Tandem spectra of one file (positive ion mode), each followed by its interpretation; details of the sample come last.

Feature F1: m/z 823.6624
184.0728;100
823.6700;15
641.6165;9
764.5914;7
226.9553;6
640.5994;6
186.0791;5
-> Tentative composition C46H93N2NaO6P+. tR 9.4 min.
Assigned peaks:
764.5914: C43H84NNaO6P+ (loss of C3H9N)
823.6700: C46H93N2NaO6P+ precursor

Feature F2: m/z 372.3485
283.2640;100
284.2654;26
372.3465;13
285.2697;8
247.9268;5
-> [M]+ of C22H46NO3; a weak lead is 2-hexadecanoyloxyethyl-(2-hydroxyethyl)-dimethylazanium, CCCCCCCCCCCCCCCC(=O)OCC[N+](C)(C)CCO or something close to it. tR 7.6 min.
Structure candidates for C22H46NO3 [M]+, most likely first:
0.63 2-hexadecanoyloxyethyl-(2-hydroxyethyl)-dimethylazanium, CCCCCCCCCCCCCCCC(=O)OCC[N+](C)(C)CCO
0.37 something else
Assigned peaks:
283.2640: C18H35O2+ (loss of C4H11NO)
372.3465: C22H46NO3+ precursor

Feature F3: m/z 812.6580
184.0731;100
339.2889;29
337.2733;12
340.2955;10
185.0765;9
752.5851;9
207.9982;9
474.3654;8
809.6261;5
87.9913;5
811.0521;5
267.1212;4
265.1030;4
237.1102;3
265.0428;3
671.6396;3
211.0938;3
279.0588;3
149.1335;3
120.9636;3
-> Tentative composition C47H91NO7P+. Likely class: Glycerophospholipids. tR 10.4 min.
Assigned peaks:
184.0731: C5H15NO4P+
207.9982: C5H7NO6P+
337.2733: C21H37O3+
339.2889: C21H39O3+
474.3654: C26H53NO4P+

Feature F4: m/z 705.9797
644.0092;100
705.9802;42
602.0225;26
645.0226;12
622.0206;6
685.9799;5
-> Unknown. tR 1.7 min.

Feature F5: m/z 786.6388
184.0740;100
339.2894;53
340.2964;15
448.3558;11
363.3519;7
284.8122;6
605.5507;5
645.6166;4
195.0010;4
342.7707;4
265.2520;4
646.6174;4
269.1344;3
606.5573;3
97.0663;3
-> Tentative composition C45H89NO7P+. tR 10.4 min.
Assigned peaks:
339.2894: C21H39O3+
448.3558: C24H51NO4P+

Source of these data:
Species: Homo sapiens
Instrument: maXis
Preparation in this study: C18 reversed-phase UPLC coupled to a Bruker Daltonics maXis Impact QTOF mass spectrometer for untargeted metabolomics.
Sample metadata: method: C18 RP-UPLC, Bruker maXis Impact
Dataset: ONR Fecal match - ONR Plasma match
Tags: human feces, human plasma
MassIVE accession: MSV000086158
